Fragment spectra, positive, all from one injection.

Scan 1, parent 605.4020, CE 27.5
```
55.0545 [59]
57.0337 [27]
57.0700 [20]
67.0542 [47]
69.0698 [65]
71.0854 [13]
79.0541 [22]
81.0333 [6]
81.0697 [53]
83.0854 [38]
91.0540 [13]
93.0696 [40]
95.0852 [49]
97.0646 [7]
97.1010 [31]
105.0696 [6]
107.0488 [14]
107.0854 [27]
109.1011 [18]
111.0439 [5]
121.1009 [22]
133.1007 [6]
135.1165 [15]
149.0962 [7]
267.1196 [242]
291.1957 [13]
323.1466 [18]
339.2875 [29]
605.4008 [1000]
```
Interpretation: Low-mass fragments fit 135.1165 C10H15+, 121.1009 C9H13+, 109.1011 C8H13+, 107.0854 C8H11+, 107.0488 C7H7O+, 97.1010 C7H13+, 95.0852 C7H11+, 93.0696 C7H9+, 91.0540 C7H7+, 83.0854 C6H11+, 81.0697 C6H9+, 79.0541 C6H7+, 71.0854 C5H11+, 69.0698 C5H9+, 67.0542 C5H7+, 57.0700 C4H9+, 57.0337 C3H5O+, 55.0545 C4H7+. Tentative formulas, best first: C33H58NaO8+ (score 0.33, explains 100%); C39H57O3S+ (score 0.29, explains 100%).

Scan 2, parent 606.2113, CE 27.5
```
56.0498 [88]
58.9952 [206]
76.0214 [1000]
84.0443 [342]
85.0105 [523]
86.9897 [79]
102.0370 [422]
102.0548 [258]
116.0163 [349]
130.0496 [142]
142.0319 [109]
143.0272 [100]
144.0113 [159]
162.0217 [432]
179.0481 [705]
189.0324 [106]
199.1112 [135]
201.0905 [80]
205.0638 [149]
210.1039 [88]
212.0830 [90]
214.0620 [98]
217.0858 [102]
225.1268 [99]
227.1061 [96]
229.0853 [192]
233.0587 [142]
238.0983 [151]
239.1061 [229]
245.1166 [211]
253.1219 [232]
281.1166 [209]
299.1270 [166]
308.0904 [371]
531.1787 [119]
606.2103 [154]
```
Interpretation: Best ion formula, uncertain: C28H36N3O10S+. Class: Carboxylic acids and derivatives.
Structure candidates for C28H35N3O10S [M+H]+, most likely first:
- COc1ccc2c(c1)C1(C)C(=C(O)C2=O)C(C)(C)C(=O)CC1SCC(NC(=O)CCC(N)C(=O)O)C(=O)NCC(=O)O, p=0.08
- CCC(O)C(SCC(NC(=O)CCC(N)C(=O)O)C(=O)NCC(=O)O)c1c(O)cc(C=Cc2ccc(O)cc2)cc1O (in silico), p=0.03
- none of these, p=0.89
Assigned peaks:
- m/z 56.0498 C3H6N+
- m/z 58.9952 C2H3S+
- m/z 76.0214 C2H6NS+
- m/z 84.0443 C4H6NO+
- m/z 85.0105 C4H5S+
- m/z 86.9897 C3H3OS+
- m/z 102.0370 C4H8NS+
- m/z 102.0548 C4H8NO2+
- m/z 116.0163 C4H6NOS+
- m/z 130.0496 C5H8NO3+
- m/z 142.0319 C6H8NOS+
- m/z 143.0272 C5H7N2OS+
- m/z 144.0113 C5H6NO2S+
- m/z 162.0217 C5H8NO3S+
- m/z 199.1112 C14H15O+
- m/z 201.0905 C13H13O2+
- m/z 217.0858 C13H13O3+
- m/z 245.1166 C15H17O3+
- m/z 531.1787 C26H31N2O8S+ loss of C2H5NO2
- m/z 606.2103 precursor

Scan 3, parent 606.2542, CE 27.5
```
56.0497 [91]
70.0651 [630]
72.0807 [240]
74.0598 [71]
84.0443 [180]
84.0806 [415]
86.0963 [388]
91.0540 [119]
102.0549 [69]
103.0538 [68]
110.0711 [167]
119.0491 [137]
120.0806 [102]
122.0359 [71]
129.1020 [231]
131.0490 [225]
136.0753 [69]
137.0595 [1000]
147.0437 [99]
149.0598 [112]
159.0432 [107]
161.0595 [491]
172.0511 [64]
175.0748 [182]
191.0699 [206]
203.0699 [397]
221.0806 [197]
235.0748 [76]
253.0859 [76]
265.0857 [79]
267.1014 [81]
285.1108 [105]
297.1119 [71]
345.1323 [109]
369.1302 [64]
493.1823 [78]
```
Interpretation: Best ion formula, uncertain: C30H40NO12+.
Assigned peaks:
- m/z 91.0540 C7H7+
- m/z 103.0538 C8H7+
- m/z 119.0491 C8H7O+
- m/z 131.0490 C9H7O+
- m/z 137.0595 C8H9O2+
- m/z 147.0437 C9H7O2+
- m/z 149.0598 C9H9O2+
- m/z 159.0432 C10H7O2+
- m/z 161.0595 C10H9O2+
- m/z 175.0748 C11H11O2+
- m/z 191.0699 C11H11O3+
- m/z 203.0699 C12H11O3+
- m/z 221.0806 C12H13O4+
- m/z 235.0748 C16H11O2+
- m/z 253.0859 C16H13O3+
- m/z 265.0857 C17H13O3+
- m/z 267.1014 C17H15O3+
- m/z 285.1108 C17H17O4+
- m/z 297.1119 C18H17O4+
- m/z 345.1323 C19H21O6+

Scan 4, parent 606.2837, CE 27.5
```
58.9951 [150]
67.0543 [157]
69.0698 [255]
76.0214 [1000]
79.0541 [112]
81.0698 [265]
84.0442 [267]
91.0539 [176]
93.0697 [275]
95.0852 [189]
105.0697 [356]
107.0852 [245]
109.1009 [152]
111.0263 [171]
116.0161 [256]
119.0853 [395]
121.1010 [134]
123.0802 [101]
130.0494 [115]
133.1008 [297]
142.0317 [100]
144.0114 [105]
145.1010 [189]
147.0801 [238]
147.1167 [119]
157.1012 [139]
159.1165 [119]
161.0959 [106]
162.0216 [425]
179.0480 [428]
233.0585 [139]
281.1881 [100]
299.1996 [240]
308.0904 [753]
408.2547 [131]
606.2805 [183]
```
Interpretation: Low-mass fragments fit 159.1165 C12H15+, 157.1012 C12H13+, 147.1167 C11H15+, 145.1010 C11H13+, 133.1008 C10H13+, 130.0494 C5H8NO3+, 123.0802 C8H11O+, 121.1010 C9H13+, 119.0853 C9H11+, 109.1009 C8H13+, 107.0852 C8H11+, 105.0697 C8H9+, 95.0852 C7H11+, 93.0697 C7H9+, 91.0539 C7H7+, 84.0442 C4H6NO+, 81.0698 C6H9+, 79.0541 C6H7+, 69.0698 C5H9+, 67.0543 C5H7+. Often a marker: 91.0539 (benzyl or tropylium), 84.0442 (glutamate or glutamine fragment); isomers are possible. Tentative formulas, best first: C30H44N3O8S+ (score 0.21, explains 100%).

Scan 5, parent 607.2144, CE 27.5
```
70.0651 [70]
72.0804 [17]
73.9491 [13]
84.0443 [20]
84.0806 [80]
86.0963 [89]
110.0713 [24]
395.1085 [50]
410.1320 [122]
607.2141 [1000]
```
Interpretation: Low-mass fragments fit 110.0713 C5H8N3+, 86.0963 C5H12N+, 84.0806 C5H10N+, 84.0443 C4H6NO+, 72.0804 C4H10N+, 70.0651 C4H8N+. Often a marker: 110.0713 (histidine immonium), 86.0963 (leucine or isoleucine immonium), 84.0806 (lysine or pipecolate immonium); isomers are possible. Tentative formulas, best first: C29H31N6O9+ (score 0.09, explains 94%).

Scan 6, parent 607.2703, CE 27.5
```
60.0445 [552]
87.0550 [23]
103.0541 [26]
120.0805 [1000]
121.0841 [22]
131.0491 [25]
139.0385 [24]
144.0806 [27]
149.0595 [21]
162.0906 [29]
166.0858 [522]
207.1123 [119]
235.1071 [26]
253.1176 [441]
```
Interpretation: Tentative formulas, best first: C26H43N2O14+ (score 0.53, explains 93%). Under C26H43N2O14+: fragments: 253.1176 C12H17N2O4+, 207.1123 C11H15N2O2+, 166.0858 C9H12NO2+, 120.0805 C8H10N+, 60.0445 C2H6NO+.

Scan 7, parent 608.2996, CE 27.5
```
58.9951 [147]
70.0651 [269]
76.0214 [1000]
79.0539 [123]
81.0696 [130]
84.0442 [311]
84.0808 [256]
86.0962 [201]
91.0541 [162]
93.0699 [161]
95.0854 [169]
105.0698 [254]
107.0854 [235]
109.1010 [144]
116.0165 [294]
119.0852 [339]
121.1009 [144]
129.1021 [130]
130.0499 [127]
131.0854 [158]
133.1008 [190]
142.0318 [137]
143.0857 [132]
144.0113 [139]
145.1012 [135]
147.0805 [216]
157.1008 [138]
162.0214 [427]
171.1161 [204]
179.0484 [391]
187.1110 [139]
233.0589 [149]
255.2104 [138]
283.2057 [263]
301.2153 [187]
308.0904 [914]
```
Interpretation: Best ion formula, uncertain: C30H46N3O8S+. Class: Carboxylic acids and derivatives.
Structure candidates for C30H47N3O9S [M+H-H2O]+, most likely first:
- LTC4, CCCCCC=CCC=CC=CC=CC(SCC(NC(=O)CCC(N)C(=O)O)C(=O)NCC(=O)O)C(O)CCCC(=O)O, p=0.30
- none of these, p=0.70
Assigned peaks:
- m/z 58.9951 C2H3S+
- m/z 70.0651 C4H8N+
- m/z 76.0214 C2H6NS+
- m/z 79.0539 C6H7+
- m/z 81.0696 C6H9+
- m/z 84.0442 C4H6NO+
- m/z 84.0808 C5H10N+
- m/z 86.0962 C5H12N+
- m/z 91.0541 C7H7+
- m/z 93.0699 C7H9+
- m/z 95.0854 C7H11+
- m/z 105.0698 C8H9+
- m/z 107.0854 C8H11+
- m/z 109.1010 C8H13+
- m/z 116.0165 C4H6NOS+
- m/z 119.0852 C9H11+
- m/z 121.1009 C9H13+
- m/z 129.1021 C6H13N2O+
- m/z 130.0499 C5H8NO3+
- m/z 131.0854 C10H11+
- m/z 133.1008 C10H13+
- m/z 142.0318 C6H8NOS+
- m/z 143.0857 C11H11+
- m/z 144.0113 C5H6NO2S+
- m/z 145.1012 C11H13+
- m/z 147.0805 C10H11O+
- m/z 157.1008 C12H13+
- m/z 162.0214 C5H8NO3S+
- m/z 171.1161 C13H15+
- m/z 187.1110 C13H15O+
- m/z 255.2104 C19H27+
- m/z 283.2057 C20H27O+
- m/z 301.2153 C20H29O2+

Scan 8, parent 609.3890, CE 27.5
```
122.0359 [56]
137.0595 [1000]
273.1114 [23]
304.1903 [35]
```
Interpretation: Tentative formulas, best first: C36H53N2O6+ (score 0.47, explains 100%).

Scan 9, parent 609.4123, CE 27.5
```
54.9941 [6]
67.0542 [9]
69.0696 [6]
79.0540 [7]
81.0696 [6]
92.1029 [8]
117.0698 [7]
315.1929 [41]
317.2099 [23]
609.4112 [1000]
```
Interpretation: Tentative formulas, best first: C31H62O9P+ (score 0.61, explains 82%); C36H58NaO6+ (score 0.14, explains 82%). If right, neutral C31H61O9P, [M+H]+. Under C31H62O9P+: peaks explained: 317.2099 C20H29O3+, 315.1929 C13H32O6P+, 117.0698 C9H9+, 81.0696 C6H9+, 79.0540 C6H7+, 69.0696 C5H9+, 67.0542 C5H7+.

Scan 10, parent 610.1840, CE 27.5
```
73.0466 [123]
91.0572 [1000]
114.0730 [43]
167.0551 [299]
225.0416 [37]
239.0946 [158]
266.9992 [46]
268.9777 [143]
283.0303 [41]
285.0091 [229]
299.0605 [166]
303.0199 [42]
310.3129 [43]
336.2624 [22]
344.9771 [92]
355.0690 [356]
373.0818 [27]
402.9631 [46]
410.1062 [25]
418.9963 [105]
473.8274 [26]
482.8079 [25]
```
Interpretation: Likely siloxane background ion.

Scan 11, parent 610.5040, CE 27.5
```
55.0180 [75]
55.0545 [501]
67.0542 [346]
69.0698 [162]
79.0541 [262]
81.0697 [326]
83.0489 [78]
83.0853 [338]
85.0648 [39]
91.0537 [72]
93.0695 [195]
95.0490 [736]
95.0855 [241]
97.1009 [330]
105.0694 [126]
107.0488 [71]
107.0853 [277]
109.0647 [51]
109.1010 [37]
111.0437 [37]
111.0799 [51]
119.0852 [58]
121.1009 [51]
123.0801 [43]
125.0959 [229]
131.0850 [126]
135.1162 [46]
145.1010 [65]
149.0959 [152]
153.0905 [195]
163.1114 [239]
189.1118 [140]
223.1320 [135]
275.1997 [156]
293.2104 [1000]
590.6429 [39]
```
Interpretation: Best ion formula, uncertain: C36H68NO6+.
Assigned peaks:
- m/z 55.0180 C3H3O+
- m/z 55.0545 C4H7+
- m/z 67.0542 C5H7+
- m/z 69.0698 C5H9+
- m/z 79.0541 C6H7+
- m/z 81.0697 C6H9+
- m/z 83.0489 C5H7O+
- m/z 83.0853 C6H11+
- m/z 91.0537 C7H7+
- m/z 93.0695 C7H9+
- m/z 95.0490 C6H7O+
- m/z 95.0855 C7H11+
- m/z 97.1009 C7H13+
- m/z 105.0694 C8H9+
- m/z 107.0488 C7H7O+
- m/z 107.0853 C8H11+
- m/z 109.0647 C7H9O+
- m/z 111.0799 C7H11O+
- m/z 119.0852 C9H11+
- m/z 121.1009 C9H13+
- m/z 123.0801 C8H11O+
- m/z 125.0959 C8H13O+
- m/z 131.0850 C10H11+
- m/z 135.1162 C10H15+
- m/z 145.1010 C11H13+
- m/z 149.0959 C10H13O+
- m/z 153.0905 C9H13O2+
- m/z 163.1114 C11H15O+
- m/z 189.1118 C9H17O4+
- m/z 223.1320 C13H19O3+
- m/z 275.1997 C18H27O2+
- m/z 293.2104 C18H29O3+

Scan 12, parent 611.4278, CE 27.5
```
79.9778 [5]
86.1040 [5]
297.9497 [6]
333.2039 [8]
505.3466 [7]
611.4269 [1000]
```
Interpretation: Best ion formula, uncertain: C36H60NaO6+.

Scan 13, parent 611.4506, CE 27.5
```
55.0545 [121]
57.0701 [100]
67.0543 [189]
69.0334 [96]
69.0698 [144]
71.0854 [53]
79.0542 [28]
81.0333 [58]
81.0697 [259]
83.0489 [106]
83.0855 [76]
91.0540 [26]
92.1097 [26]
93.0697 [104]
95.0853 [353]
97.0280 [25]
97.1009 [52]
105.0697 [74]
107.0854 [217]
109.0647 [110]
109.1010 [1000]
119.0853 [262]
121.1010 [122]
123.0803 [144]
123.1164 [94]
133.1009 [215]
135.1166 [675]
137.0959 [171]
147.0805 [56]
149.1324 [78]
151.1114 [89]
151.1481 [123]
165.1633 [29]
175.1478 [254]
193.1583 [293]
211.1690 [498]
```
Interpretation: Tentative formulas, best first: C35H63O8+ (score 0.80, explains 100%). If right, neutral C35H62O8, [M+H]+. Under C35H63O8+: fragment formulas: 211.1690 C13H23O2+, 193.1583 C13H21O+, 175.1478 C13H19+, 151.1481 C11H19+, 151.1114 C10H15O+, 149.1324 C11H17+, 147.0805 C10H11O+, 137.0959 C9H13O+, 135.1166 C10H15+, 133.1009 C10H13+, 123.1164 C9H15+, 123.0803 C8H11O+, 121.1010 C9H13+, 119.0853 C9H11+, 109.1010 C8H13+, 109.0647 C7H9O+, 107.0854 C8H11+, 105.0697 C8H9+, 97.1009 C7H13+, 95.0853 C7H11+, 93.0697 C7H9+, 83.0855 C6H11+, 83.0489 C5H7O+, 81.0697 C6H9+, 81.0333 C5H5O+, 71.0854 C5H11+, 69.0698 C5H9+, 69.0334 C4H5O+, 67.0543 C5H7+, 57.0701 C4H9+, 55.0545 C4H7+.

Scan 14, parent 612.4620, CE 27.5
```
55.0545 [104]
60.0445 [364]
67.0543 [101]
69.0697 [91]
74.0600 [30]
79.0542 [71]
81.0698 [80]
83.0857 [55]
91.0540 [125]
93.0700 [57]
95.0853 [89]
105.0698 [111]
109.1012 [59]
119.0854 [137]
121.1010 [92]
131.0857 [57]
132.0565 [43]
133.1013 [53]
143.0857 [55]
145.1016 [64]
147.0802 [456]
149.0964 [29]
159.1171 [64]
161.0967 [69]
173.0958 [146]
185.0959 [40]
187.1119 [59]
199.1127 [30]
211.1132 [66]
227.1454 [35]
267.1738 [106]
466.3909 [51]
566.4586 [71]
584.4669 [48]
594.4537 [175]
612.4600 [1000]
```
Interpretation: Best ion formula, uncertain: C38H62NO5+.
Assigned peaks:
- m/z 55.0545 C4H7+
- m/z 60.0445 C2H6NO+
- m/z 67.0543 C5H7+
- m/z 69.0697 C5H9+
- m/z 74.0600 C3H8NO+
- m/z 79.0542 C6H7+
- m/z 81.0698 C6H9+
- m/z 83.0857 C6H11+
- m/z 91.0540 C7H7+
- m/z 93.0700 C7H9+
- m/z 95.0853 C7H11+
- m/z 105.0698 C8H9+
- m/z 109.1012 C8H13+
- m/z 119.0854 C9H11+
- m/z 121.1010 C9H13+
- m/z 131.0857 C10H11+
- m/z 133.1013 C10H13+
- m/z 143.0857 C11H11+
- m/z 145.1016 C11H13+
- m/z 147.0802 C10H11O+
- m/z 149.0964 C10H13O+
- m/z 159.1171 C12H15+
- m/z 161.0967 C11H13O+
- m/z 173.0958 C12H13O+
- m/z 185.0959 C13H13O+
- m/z 187.1119 C13H15O+
- m/z 267.1738 C19H23O+
- m/z 584.4669 C37H62NO4+ loss of CO
- m/z 612.4600 precursor

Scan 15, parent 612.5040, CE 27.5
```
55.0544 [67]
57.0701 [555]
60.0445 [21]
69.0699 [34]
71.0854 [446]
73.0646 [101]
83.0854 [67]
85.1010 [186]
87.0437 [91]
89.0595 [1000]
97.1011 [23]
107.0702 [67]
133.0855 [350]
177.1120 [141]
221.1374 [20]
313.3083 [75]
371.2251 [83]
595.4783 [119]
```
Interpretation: Tentatively CCCCCCCCCCCCOCCOCCOCCOCCOCCOCCOCCOCCOCCCC or a related isomer (C32H66O9, [M+NH4]+). Class: Organooxygen compounds.
Structure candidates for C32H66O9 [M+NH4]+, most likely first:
- CCCCCCCCCCCCOCCOCCOCCOCCOCCOCCOCCOCCOCCCC, p=0.64
- CCCCCCCCCCCCCCCCOCCOCCOCCOCCOCCOCCOCCOCCO, p=0.04
- none of these, p=0.32
Assigned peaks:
- m/z 55.0544 C4H7+
- m/z 57.0701 C4H9+
- m/z 71.0854 C5H11+
- m/z 73.0646 C4H9O+
- m/z 83.0854 C6H11+
- m/z 85.1010 C6H13+
- m/z 87.0437 C4H7O2+
- m/z 107.0702 C4H11O3+
- m/z 595.4783 C32H67O9+ loss of NH3

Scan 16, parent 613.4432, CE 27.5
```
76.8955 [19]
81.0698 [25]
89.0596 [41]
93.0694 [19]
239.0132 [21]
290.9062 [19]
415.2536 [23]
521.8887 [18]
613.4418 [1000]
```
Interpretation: Best ion formula, uncertain: C36H62NaO6+.

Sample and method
Source given for the study: Manihot esculenta
Instrument: Q Exactive
Title: Reference metabolome of Manihot esculenta, several tissues, redundant spectra removed
